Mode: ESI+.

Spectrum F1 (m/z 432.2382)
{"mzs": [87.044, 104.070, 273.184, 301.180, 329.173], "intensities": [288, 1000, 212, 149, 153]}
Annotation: Tentative composition C24H34NO6+.
Peak formulas, by exact mass: m/z 87.044 C4H7O2+; m/z 104.070 C4H10NO2+; m/z 301.180 C19H25O3+

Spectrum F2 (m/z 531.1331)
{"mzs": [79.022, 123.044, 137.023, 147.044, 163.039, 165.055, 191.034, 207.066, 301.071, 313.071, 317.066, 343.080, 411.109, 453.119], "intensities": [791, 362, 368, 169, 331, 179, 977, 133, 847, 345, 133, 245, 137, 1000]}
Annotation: By mass alone: 123.044 C7H7O2+. Formula candidates: C27H23N4O6S+, score 0.13.

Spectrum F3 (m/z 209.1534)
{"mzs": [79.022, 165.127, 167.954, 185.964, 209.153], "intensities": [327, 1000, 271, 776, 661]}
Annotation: Tentative composition C13H21O2+.

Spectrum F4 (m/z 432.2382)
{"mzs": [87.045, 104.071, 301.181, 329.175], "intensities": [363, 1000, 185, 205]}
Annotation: Tentative composition C24H34NO6+.
Peak formulas, by exact mass: m/z 87.045 C4H7O2+; m/z 104.071 C4H10NO2+; m/z 301.181 C19H25O3+; m/z 329.175 C20H25O4+

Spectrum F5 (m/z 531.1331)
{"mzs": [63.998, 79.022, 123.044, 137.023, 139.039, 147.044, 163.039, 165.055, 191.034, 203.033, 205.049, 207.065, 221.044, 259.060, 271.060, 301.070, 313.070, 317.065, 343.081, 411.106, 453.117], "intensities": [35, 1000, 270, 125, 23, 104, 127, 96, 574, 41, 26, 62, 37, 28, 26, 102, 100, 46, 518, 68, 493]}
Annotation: By mass alone: 123.044 C7H7O2+. Formula candidates: C26H27O10S+, score 0.10.

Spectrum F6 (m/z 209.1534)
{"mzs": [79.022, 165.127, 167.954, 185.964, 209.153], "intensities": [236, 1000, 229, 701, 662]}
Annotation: Tentative composition C13H21O2+.

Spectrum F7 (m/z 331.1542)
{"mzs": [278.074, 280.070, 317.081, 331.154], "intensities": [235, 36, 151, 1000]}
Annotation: Composition C19H23O5+; not identified further. This scan alone may not settle the call.

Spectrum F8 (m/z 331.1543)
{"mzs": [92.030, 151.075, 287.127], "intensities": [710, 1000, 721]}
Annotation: Tentative composition C19H23O5+.
Peak formulas, by exact mass: m/z 151.075 C9H11O2+; m/z 287.127 C17H19O4+ (loss of C2H4O)
